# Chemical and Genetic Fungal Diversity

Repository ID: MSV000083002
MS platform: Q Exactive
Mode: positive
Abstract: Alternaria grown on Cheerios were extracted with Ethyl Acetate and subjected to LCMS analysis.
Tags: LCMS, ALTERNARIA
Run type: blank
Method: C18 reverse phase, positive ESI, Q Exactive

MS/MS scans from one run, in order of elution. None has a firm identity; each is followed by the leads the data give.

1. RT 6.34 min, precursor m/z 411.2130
• pico 81.0698 intens. 1
• pico 83.0102 intens. 6 "C2H4NaO2+"
• pico 95.0853 intens. 2
• pico 105.0698 intens. 6 "C8H9+"
• pico 109.1009 intens. 2
• pico 119.0853 intens. 2 "C9H11+"
• pico 143.0848 intens. 2
• pico 147.1166 intens. 9 "C11H15+"
• pico 163.0361 intens. 14 "C7H8NaO3+"
• pico 170.1173 intens. 2
• pico 182.1172 intens. 12
• pico 189.1631 intens. 2
• pico 196.0961 intens. 2
• pico 213.1633 intens. 3 "C16H21+"
• pico 214.1069 intens. 18
• pico 217.1949 intens. 2
• pico 225.1634 intens. 2 "C17H21+"
• pico 231.1738 intens. 2
• pico 271.1663 intens. 49 "C16H24NaO2+"
• pico 272.1699 intens. 6
• pico 347.0200 intens. 3
• pico 351.1926 intens. 6 "C21H28NaO3+ loss of C2H4O2"
• pico 360.9997 intens. 3
• pico 363.9871 intens. 3
• pico 370.0361 intens. 5
• pico 384.2873 intens. 2
• pico 394.2730 intens. 6
• pico 411.2130 intens. 100 "precursor"
Which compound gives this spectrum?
Ion C23H32NaO5+, likely [M+Na]+ of C23H32O5; structure open.
Possible structures for C23H32O5 [M+Na]+ (probability): Tricycloalternarene b, CC(=O)OCC(C)=CCCC(C)C1=CCC2(C)OC3=C(CC12)C(=O)C(O)CC3 0.11; none of these 0.89

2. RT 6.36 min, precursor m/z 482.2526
• pico 55.0181 intens. 3
• pico 57.0700 intens. 3
• pico 67.0542 intens. 2
• pico 69.0698 intens. 72 "C5H9+"
• pico 70.0732 intens. 2
• pico 79.0540 intens. 3
• pico 93.0697 intens. 5 "C7H9+"
• pico 95.0490 intens. 5 "C6H7O+"
• pico 107.0489 intens. 31 "C7H7O+"
• pico 107.0852 intens. 3
• pico 121.0646 intens. 14 "C8H9O+"
• pico 121.1007 intens. 5 "C9H13+"
• pico 135.1167 intens. 2
• pico 145.1007 intens. 3
• pico 163.1113 intens. 27 "C11H15O+"
• pico 164.1148 intens. 2
• pico 177.0876 intens. 3
• pico 231.0642 intens. 2
• pico 274.0834 intens. 2
• pico 275.0907 intens. 10 "C15H15O5+"
• pico 309.2967 intens. 4
• pico 325.2710 intens. 2
• pico 365.1734 intens. 9 "C23H25O4+"
• pico 367.1890 intens. 3
• pico 382.3311 intens. 5
• pico 395.1826 intens. 2
• pico 437.1945 intens. 100 "C26H29O6+ loss of C2H7N"
• pico 438.1982 intens. 18
Identity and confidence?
Tentative composition C28H36NO6+.

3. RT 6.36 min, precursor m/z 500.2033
• pico 69.0698 intens. 1
• pico 95.0489 intens. 2
• pico 296.0645 intens. 100 "C15H13NaO5+•"
• pico 297.0691 intens. 11
• pico 459.1765 intens. 28 "C26H28NaO6+ loss of C2H3N"
• pico 460.1797 intens. 4
What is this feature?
Tentative composition C28H31NNaO6+. Another ion of the same compound would help confirm this.

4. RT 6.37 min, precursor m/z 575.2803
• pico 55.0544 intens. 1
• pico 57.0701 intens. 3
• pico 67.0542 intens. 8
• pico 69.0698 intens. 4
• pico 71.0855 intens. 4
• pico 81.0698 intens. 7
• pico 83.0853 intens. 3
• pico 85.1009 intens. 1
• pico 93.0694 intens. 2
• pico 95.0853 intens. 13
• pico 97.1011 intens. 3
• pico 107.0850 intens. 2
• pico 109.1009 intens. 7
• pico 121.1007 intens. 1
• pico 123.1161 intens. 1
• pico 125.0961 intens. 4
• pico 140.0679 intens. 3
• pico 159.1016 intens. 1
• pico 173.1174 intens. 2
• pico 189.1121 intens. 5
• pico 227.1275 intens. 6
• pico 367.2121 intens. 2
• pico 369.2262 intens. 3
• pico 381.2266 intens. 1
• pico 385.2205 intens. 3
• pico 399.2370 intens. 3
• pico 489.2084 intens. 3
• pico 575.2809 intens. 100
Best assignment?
Small ions: 173.1174 C9H17O3+, 159.1016 C8H15O3+, 125.0961 C8H13O+, 123.1161 C9H15+, 121.1007 C9H13+, 109.1009 C8H13+, 107.0850 C8H11+, 97.1011 C7H13+, 95.0853 C7H11+, 93.0694 C7H9+, 85.1009 C6H13+, 83.0853 C6H11+, 81.0698 C6H9+, 71.0855 C5H11+, 69.0698 C5H9+, 67.0542 C5H7+, 57.0701 C4H9+, 55.0544 C4H7+. Formula candidates: C26H43N2O12+, score 0.31. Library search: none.

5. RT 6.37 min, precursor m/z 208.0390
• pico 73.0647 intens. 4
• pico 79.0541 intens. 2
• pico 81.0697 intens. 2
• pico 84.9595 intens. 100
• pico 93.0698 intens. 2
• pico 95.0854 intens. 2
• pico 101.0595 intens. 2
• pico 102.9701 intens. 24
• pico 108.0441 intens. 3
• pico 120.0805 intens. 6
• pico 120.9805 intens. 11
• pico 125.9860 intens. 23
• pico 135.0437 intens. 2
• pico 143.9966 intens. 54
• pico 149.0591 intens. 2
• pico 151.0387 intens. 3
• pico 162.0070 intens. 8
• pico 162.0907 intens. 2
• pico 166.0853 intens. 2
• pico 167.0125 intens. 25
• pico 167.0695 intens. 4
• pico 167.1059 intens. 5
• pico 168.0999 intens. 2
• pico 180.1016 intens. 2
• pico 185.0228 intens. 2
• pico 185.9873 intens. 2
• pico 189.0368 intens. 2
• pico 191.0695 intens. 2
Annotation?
Likely calcium adduct ion: CaC7H10N3O2+. A better scan would help confirm this.

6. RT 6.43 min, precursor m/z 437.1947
• pico 55.0181 intens. 3
• pico 57.0700 intens. 2
• pico 67.0542 intens. 2
• pico 69.0698 intens. 100 "C5H9+"
• pico 70.0731 intens. 3
• pico 79.0541 intens. 4
• pico 93.0697 intens. 7 "C7H9+"
• pico 95.0489 intens. 5 "C6H7O+"
• pico 107.0489 intens. 41 "C7H7O+"
• pico 107.0853 intens. 4 "C8H11+"
• pico 108.0523 intens. 2
• pico 119.0854 intens. 2
• pico 121.0645 intens. 18 "C8H9O+"
• pico 121.1010 intens. 6 "C9H13+"
• pico 135.1165 intens. 4
• pico 145.1009 intens. 5 "C11H13+"
• pico 163.1113 intens. 40 "C11H15O+"
• pico 164.1146 intens. 3
• pico 231.0643 intens. 2
• pico 274.0825 intens. 2
• pico 275.0905 intens. 7 "C15H15O5+"
• pico 365.1735 intens. 9 "C23H25O4+ loss of C3H4O2"
• pico 366.1781 intens. 1
• pico 367.1900 intens. 3
• pico 375.1584 intens. 2
• pico 393.1671 intens. 2
• pico 395.1842 intens. 3
• pico 437.1944 intens. 61 "precursor"
What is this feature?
Tentative composition C26H29O6+.

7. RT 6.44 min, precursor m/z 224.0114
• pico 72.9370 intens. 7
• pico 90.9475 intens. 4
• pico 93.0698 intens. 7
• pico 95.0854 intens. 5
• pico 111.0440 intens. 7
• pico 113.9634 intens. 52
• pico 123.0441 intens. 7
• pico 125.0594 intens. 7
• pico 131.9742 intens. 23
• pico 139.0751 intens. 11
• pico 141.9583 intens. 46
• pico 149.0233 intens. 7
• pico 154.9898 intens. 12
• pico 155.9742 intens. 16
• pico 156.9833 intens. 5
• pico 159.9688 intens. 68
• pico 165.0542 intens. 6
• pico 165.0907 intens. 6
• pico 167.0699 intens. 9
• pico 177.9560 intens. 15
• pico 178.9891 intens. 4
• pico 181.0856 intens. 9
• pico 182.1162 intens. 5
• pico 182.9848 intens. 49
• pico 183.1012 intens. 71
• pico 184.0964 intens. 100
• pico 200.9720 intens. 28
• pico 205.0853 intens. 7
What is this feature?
Likely iron adduct ion: FeC7H10N3O2+.

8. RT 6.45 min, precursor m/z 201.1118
• pico 57.0701 intens. 42 "C4H9+"
• pico 67.0542 intens. 11 "C5H7+"
• pico 79.0541 intens. 31 "C6H7+"
• pico 81.0698 intens. 15 "C6H9+"
• pico 93.0698 intens. 34 "C7H9+"
• pico 95.0853 intens. 18 "C7H11+"
• pico 102.0912 intens. 13
• pico 105.0697 intens. 13 "C8H9+ loss of C2H8O4"
• pico 107.0853 intens. 11 "C8H11+ loss of C2H6O4"
• pico 109.1010 intens. 16 "C8H13+ loss of C2H4O4"
• pico 119.0853 intens. 27 "C9H11+ loss of CH6O4"
• pico 121.1009 intens. 27 "C9H13+ loss of CH4O4"
• pico 137.0958 intens. 30 "C9H13O+ loss of CH2O2 + H2O"
• pico 144.0542 intens. 14
• pico 145.1009 intens. 23
• pico 146.0504 intens. 15
• pico 147.0802 intens. 24 "C10H11O+ loss of 3 H2O"
• pico 148.0515 intens. 31
• pico 154.0943 intens. 11
• pico 155.0959 intens. 26
• pico 157.0572 intens. 81
• pico 158.0517 intens. 11
• pico 159.1163 intens. 11
• pico 165.0908 intens. 100 "C10H13O2+ loss of 2 H2O"
• pico 180.0735 intens. 10
• pico 183.1026 intens. 55
• pico 198.0071 intens. 19
• pico 201.1103 intens. 54 "precursor"
Which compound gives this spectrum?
Ion C10H17O4+, likely [M+H]+ of C10H16O4; structure open.
